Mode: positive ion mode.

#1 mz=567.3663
pic 375.179 / 100.00 [C21H27O6+] | pic 293.138 / 46.26 [C16H21O5+] | pic 277.143 / 44.53 [C16H21O4+] | pic 327.159 / 35.21 [C20H23O4+] | pic 357.169 / 32.81 [C21H25O5+] | pic 275.127 / 23.50 [C16H19O4+] | pic 221.081 / 23.33 [C12H13O4+] | pic 345.169 / 21.52 [C20H25O5+] | pic 443.242 / 17.71 [C26H35O6+] | pic 425.231 / 16.96 [C26H33O5+] | pic 395.221 / 16.54 [C25H31O4+] | pic 355.190 / 16.36 [C22H27O4+] | pic 567.365 / 16.26 [precursor] | pic 499.304 / 16.00 [C30H43O6+ (loss of C5H8)] | pic 373.199 / 15.41 [C22H29O5+] | pic 219.101 / 14.82 [C13H15O3+] | pic 413.232 / 14.00 [C25H33O5+] | pic 339.159 / 13.83 [C21H23O4+] | pic 287.127 / 12.56 [C17H19O4+] | pic 133.101 / 11.78 [C10H13+] | pic 481.293 / 11.67 [C30H41O5+ (loss of C5H10O)] | pic 329.174 / 11.33 [C20H25O4+] | pic 315.158 / 10.85 [C19H23O4+] | pic 299.127 / 10.31 [C18H19O4+] | pic 337.180 / 9.43 [C22H25O3+] | pic 363.179 / 9.20 [C20H27O6+] | pic 289.142 / 8.45 [C17H21O4+] | pic 291.122 / 8.14 [C16H19O5+]
Interpretation: Likely formula C35H50O6 ([M+H]+, ion C35H51O6+). Estimated probability 0.88. Elutes at 7.9 min.

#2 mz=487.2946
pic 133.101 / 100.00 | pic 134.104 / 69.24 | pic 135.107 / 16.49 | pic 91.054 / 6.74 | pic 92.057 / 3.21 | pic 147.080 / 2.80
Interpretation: Small ions: 133.101 C10H13+, 91.054 C7H7+. Candidate ion formulas, none certain: C31H39N2O3+ (83% of fragment height). Elutes at 7.8 min.

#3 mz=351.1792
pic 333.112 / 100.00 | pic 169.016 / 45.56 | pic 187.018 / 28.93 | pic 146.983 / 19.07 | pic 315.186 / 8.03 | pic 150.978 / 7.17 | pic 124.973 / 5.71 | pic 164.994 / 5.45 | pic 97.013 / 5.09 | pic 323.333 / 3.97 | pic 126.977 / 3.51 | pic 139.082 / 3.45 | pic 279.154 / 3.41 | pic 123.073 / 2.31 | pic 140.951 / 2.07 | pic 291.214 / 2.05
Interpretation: The ion is C19H27O6+. This scan alone may not settle the call. Some main peaks are unassigned, so the spectrum may be mixed. Elutes at 7.8 min.

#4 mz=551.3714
pic 359.184 / 100.00 [C21H27O5+] | pic 341.174 / 44.75 [C21H25O4+] | pic 277.143 / 23.40 [C16H21O4+] | pic 357.205 / 15.59 [C22H29O4+] | pic 301.143 / 14.50 [C18H21O4+] | pic 339.195 / 14.04 [C22H27O3+] | pic 409.236 / 9.94 [C26H33O4+] | pic 483.309 / 8.99 [C30H43O5+ (loss of C5H8)] | pic 221.080 / 8.64 [C12H13O4+] | pic 283.132 / 6.48 [C18H19O3+] | pic 293.137 / 5.93 [C16H21O5+] | pic 427.247 / 5.92 [C26H35O5+] | pic 415.247 / 5.84 [C25H35O5+] | pic 397.236 / 5.74 [C25H33O4+] | pic 465.299 / 5.18 [C30H41O4+ (loss of C5H10O)] | pic 275.128 / 4.86 [C16H19O4+] | pic 413.230 / 4.76 [C25H33O5+] | pic 369.205 / 4.75 [C23H29O4+] | pic 219.101 / 4.49 [C13H15O3+] | pic 395.222 / 4.42 | pic 391.226 / 4.21 [C26H31O3+] | pic 299.163 / 3.11 | pic 349.179 / 2.93 | pic 425.267 / 2.90 | pic 323.164 / 2.68 | pic 345.206 / 2.63 | pic 289.143 / 2.60 | pic 347.184 / 2.48
Interpretation: Likely formula C35H50O5 ([M+H]+, ion C35H51O5+). Likely class: Prenol lipids. Estimated probability 0.75. Elutes at 7.7 min.

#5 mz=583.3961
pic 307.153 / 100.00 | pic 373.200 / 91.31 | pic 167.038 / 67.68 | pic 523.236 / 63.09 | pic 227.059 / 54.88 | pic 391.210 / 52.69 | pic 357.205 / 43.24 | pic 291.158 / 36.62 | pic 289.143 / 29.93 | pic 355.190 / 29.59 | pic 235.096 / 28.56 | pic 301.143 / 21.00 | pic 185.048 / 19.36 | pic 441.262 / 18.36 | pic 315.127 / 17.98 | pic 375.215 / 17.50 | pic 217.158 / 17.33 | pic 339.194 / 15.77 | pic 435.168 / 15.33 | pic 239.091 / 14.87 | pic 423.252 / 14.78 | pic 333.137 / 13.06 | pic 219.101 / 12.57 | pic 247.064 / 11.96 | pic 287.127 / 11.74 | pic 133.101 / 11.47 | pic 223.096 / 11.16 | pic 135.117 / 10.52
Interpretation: Small ions: 135.117 C10H15+, 133.101 C10H13+. Elutes at 7.8 min.

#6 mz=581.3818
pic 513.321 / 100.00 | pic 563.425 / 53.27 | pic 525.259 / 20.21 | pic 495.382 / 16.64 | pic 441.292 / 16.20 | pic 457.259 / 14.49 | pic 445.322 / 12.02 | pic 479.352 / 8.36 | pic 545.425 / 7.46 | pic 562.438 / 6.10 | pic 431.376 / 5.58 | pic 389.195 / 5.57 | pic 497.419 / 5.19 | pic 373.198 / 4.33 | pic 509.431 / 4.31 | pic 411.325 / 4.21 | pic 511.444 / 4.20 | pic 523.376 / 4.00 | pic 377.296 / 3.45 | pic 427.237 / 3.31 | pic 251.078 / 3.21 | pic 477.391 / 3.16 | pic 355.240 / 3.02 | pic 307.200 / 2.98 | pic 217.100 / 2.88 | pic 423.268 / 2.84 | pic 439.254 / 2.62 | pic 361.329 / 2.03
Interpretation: Mass differences fit C5H8 to 513.321, C3H2O3 to 495.382. Elutes at 7.9 min.

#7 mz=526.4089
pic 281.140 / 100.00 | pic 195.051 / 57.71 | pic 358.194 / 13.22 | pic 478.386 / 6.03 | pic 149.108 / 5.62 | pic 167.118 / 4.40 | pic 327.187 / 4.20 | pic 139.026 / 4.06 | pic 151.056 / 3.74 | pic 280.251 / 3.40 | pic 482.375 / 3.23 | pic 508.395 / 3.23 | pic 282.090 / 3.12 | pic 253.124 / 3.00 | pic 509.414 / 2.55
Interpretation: The ion is C30H56NO6+. This scan alone may not settle the call. Elutes at 7.9 min.

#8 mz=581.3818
pic 251.091 / 100.00 [C13H15O5+] | pic 389.194 / 78.91 [C22H29O6+] | pic 307.153 / 64.79 [C17H23O5+] | pic 309.133 / 62.01 [C16H21O6+] | pic 371.184 / 44.82 [C22H27O5+] | pic 355.190 / 41.58 [C22H27O4+] | pic 513.320 / 40.60 [C31H45O6+ (loss of C5H8)] | pic 289.143 / 34.38 [C17H21O4+] | pic 291.158 / 31.86 [C17H23O4+] | pic 427.247 / 26.32 [C26H35O5+] | pic 135.117 / 23.93 [C10H15+] | pic 525.179 / 23.63 | pic 235.096 / 22.79 [C13H15O4+] | pic 373.200 / 22.53 [C22H29O5+] | pic 495.311 / 21.90 [C31H43O5+ (loss of C5H10O)] | pic 359.185 / 21.85 [C21H27O5+] | pic 133.101 / 20.79 [C10H13+] | pic 441.264 / 17.09 [C27H37O5+] | pic 293.137 / 16.63 [C16H21O5+] | pic 343.189 / 16.43 [C21H27O4+] | pic 409.236 / 15.93 [C26H33O4+] | pic 179.034 / 14.75 [C9H7O4+] | pic 353.173 / 13.57 [C22H25O4+] | pic 361.200 / 13.40 [C21H29O5+] | pic 147.117 / 12.68 [C11H15+] | pic 439.247 / 12.67 [C27H35O5+] | pic 411.252 / 12.45 [C26H35O4+] | pic 393.085 / 12.30
Interpretation: Tentative composition C36H53O6+. Estimated probability 0.58. Elutes at 7.9 min.

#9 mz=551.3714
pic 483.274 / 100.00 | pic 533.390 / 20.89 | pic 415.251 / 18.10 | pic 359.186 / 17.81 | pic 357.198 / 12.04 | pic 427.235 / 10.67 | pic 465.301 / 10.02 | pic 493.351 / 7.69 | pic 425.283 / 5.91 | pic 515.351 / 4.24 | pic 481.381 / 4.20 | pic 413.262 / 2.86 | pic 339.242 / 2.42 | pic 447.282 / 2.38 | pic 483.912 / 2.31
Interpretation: Tentative composition C35H51O5+. This scan alone may not settle the call. Some main peaks are unassigned, so the spectrum may be mixed. Elutes at 7.7 min.

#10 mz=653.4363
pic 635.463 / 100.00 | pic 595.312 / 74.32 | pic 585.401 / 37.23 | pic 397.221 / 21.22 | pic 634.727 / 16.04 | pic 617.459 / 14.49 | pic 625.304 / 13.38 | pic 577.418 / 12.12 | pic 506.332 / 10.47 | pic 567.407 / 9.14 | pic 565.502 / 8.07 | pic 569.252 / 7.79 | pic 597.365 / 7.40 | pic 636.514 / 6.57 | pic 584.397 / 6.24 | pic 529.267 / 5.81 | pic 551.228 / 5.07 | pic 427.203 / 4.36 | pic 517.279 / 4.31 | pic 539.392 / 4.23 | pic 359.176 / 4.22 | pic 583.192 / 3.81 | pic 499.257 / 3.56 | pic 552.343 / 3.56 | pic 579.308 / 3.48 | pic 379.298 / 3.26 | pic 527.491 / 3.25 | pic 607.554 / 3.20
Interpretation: The ion is C35H61N2O9+. Another ion of the same compound would help confirm this. Some main peaks are unassigned, so the spectrum may be mixed. Elutes at 7.9 min.

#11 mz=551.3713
pic 359.184 / 100.00 [C21H27O5+] | pic 341.174 / 43.46 [C21H25O4+] | pic 357.205 / 13.64 [C22H29O4+] | pic 277.143 / 11.57 [C16H21O4+] | pic 339.195 / 11.11 [C22H27O3+] | pic 221.081 / 8.38 [C12H13O4+] | pic 301.143 / 7.58 [C18H21O4+] | pic 283.132 / 5.81 [C18H19O3+] | pic 409.236 / 5.54 [C26H33O4+] | pic 415.247 / 4.60 [C25H35O5+] | pic 427.247 / 4.11 [C26H35O5+] | pic 483.310 / 3.98 | pic 397.237 / 3.92 | pic 275.128 / 3.91 | pic 395.222 / 3.89 | pic 413.231 / 3.88 | pic 219.101 / 3.34 | pic 323.164 / 2.98 | pic 465.299 / 2.57 | pic 289.143 / 2.20
Interpretation: Likely formula C35H50O5 ([M+H]+, ion C35H51O5+). Likely class: Prenol lipids. Estimated probability 0.75. Elutes at 7.8 min.

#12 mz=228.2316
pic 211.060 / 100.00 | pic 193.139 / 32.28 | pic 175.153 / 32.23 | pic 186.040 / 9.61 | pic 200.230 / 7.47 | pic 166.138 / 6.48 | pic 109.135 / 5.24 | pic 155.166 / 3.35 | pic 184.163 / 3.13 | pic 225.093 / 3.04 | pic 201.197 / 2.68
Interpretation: Tentative composition C14H30NO+. This scan alone may not settle the call. Some main peaks are unassigned, so the spectrum may be mixed. Elutes at 7.9 min.

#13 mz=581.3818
pic 251.091 / 100.00 [C13H15O5+] | pic 389.195 / 62.21 [C22H29O6+] | pic 309.133 / 46.78 [C16H21O6+] | pic 371.185 / 32.67 [C22H27O5+] | pic 307.153 / 30.83 [C17H23O5+] | pic 355.190 / 25.63 [C22H27O4+] | pic 289.143 / 24.46 [C17H21O4+] | pic 513.321 / 22.89 [C31H45O6+ (loss of C5H8)] | pic 427.247 / 22.83 [C26H35O5+] | pic 373.200 / 20.69 [C22H29O5+] | pic 509.327 / 19.03 [C32H45O5+ (loss of C4H8O)] | pic 291.158 / 17.81 [C17H23O4+] | pic 359.185 / 16.37 [C21H27O5+] | pic 581.385 / 14.79 [precursor] | pic 179.034 / 14.56 [C9H7O4+] | pic 235.096 / 14.54 [C13H15O4+] | pic 293.138 / 14.54 [C16H21O5+] | pic 495.310 / 12.68 [C31H43O5+ (loss of C5H10O)] | pic 341.174 / 12.48 [C21H25O4+] | pic 441.263 / 11.63 [C27H37O5+] | pic 409.236 / 10.88 [C26H33O4+] | pic 343.190 / 10.19 [C21H27O4+] | pic 135.117 / 9.90 [C10H15+] | pic 353.175 / 9.90 [C22H25O4+] | pic 133.101 / 9.60 [C10H13+] | pic 457.258 / 9.48 [C27H37O6+] | pic 305.137 / 9.45 [C17H21O5+] | pic 203.179 / 9.17 [C15H23+]
Interpretation: Tentative composition C36H53O6+. Estimated probability 0.58. Elutes at 7.8 min.

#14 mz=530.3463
pic 133.101 / 100.00 [C10H13+] | pic 171.101 / 34.45 [C9H15O3+] | pic 149.096 / 29.20 [C10H13O+] | pic 189.112 / 22.24 [C9H17O4+] | pic 153.091 / 12.83 [C9H13O2+] | pic 111.080 / 6.96 [C7H11O+] | pic 127.075 / 5.80 [C7H11O2+] | pic 147.080 / 3.98 | pic 91.054 / 2.90 | pic 125.096 / 2.41 | pic 129.091 / 2.38 | pic 109.065 / 2.38
Interpretation: Likely formula C31H44O6 ([M+NH4]+, ion C31H48NO6+). Estimated probability 0.86. Elutes at 7.8 min.

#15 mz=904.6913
pic 173.153 / 100.00 [C10H21O2+] | pic 117.091 / 49.15 [C6H13O2+] | pic 115.111 / 43.85 [C7H15O+] | pic 115.075 / 8.67 [C6H11O2+] | pic 175.132 / 5.84 [C9H19O3+] | pic 101.096 / 5.36 [C6H13O+] | pic 231.196 / 3.63 | pic 97.101 / 3.22 | pic 99.080 / 3.04 | pic 157.122 / 2.99 | pic 159.138 / 2.78 | pic 904.678 / 2.60 | pic 233.173 / 2.47
Interpretation: Tentative composition C46H98NO15+. Likely class: Organooxygen compounds. Estimated probability 0.66. Elutes at 7.6 min.
Possible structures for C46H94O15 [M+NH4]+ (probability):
- CCCCOCC(C)OCC(C)OCC(C)OCC(C)OCC(C)OCC(C)OCC(C)OCC(C)OCC(C)OCC(C)OCC(C)OCC(C)OCC(C)OCC(C)O (0.43)
- CCCCOC(C)COC(C)COC(C)COC(C)COC(C)COC(C)COC(C)COC(C)COC(C)COC(C)COC(C)COC(C)COC(C)COC(C)CO (0.09)
- something else (0.48)

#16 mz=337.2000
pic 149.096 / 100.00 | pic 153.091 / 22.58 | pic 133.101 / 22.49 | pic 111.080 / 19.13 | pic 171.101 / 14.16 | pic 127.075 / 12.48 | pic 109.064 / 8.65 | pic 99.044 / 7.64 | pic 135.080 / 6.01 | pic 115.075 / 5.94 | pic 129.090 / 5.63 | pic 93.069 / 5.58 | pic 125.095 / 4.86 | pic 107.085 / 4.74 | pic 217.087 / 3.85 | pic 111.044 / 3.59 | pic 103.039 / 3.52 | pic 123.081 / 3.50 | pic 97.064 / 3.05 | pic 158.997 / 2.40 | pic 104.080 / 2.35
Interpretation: Candidate ion formulas, none certain: C19H29O5+ (91% of fragment height). If C19H29O5+: peaks explained: 171.101 C9H15O3+, 153.091 C9H13O2+, 149.096 C10H13O+, 135.080 C9H11O+, 133.101 C10H13+, 129.090 C7H13O2+, 127.075 C7H11O2+, 125.095 C8H13O+, 115.075 C6H11O2+, 111.080 C7H11O+, 109.064 C7H9O+, 107.085 C8H11+, 99.044 C5H7O2+, 93.069 C7H9+. Elutes at 7.8 min.

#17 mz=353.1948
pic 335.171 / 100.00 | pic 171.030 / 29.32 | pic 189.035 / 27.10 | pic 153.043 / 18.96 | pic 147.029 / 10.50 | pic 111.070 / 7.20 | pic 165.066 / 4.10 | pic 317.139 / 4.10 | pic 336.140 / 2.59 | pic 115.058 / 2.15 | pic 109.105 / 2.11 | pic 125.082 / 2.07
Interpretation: The ion is C19H29O6+. This scan alone may not settle the call. Some main peaks are unassigned, so the spectrum may be mixed. Elutes at 7.9 min.

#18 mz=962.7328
pic 173.153 / 100.00 [C10H21O2+] | pic 117.091 / 49.32 [C6H13O2+] | pic 115.111 / 46.17 [C7H15O+] | pic 115.075 / 9.22 [C6H11O2+] | pic 175.132 / 7.95 [C9H19O3+] | pic 101.096 / 6.21 [C6H13O+] | pic 97.101 / 4.38 [C7H13+] | pic 233.174 / 4.07 [C12H25O4+] | pic 157.122 / 3.92 | pic 231.196 / 2.93 | pic 99.080 / 2.65 | pic 159.137 / 2.50
Interpretation: Tentative composition C49H104NO16+. Estimated probability 0.50. Elutes at 7.9 min.
Possible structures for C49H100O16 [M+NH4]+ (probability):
- CCCCOCC(C)OCC(C)OCC(C)OCC(C)OCC(C)OCC(C)OCC(C)OCC(C)OCC(C)OCC(C)OCC(C)OCC(C)OCC(C)OCC(C)OCC(C)O (in silico) (0.13)
- something else (0.87)

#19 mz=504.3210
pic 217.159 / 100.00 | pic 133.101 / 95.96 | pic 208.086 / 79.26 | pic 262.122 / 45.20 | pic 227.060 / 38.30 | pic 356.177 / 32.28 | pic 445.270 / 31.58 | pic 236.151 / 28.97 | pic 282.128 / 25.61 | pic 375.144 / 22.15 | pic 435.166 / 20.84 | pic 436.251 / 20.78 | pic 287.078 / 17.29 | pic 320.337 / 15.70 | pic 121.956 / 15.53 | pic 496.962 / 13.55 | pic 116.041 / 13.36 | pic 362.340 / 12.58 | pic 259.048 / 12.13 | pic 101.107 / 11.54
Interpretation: Small ions: 133.101 C10H13+, 101.107 C5H13N2+. Candidate ion formulas, none certain: C31H42N3O3+ (62% of fragment height). Elutes at 7.7 min.

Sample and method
Source given for the study: soil microbial community
MS platform: LTQ Orbitrap Velos Pro
Sample: method: LC-MS/MS positive mode, reversed-phase lipidomics; material: arid grassland soil; time: 90 min after wet-up; treatment: rewetting with water to 19% gravimetric water
Data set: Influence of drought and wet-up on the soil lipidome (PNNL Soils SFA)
Keywords: soil lipidomics, drought, wet-up
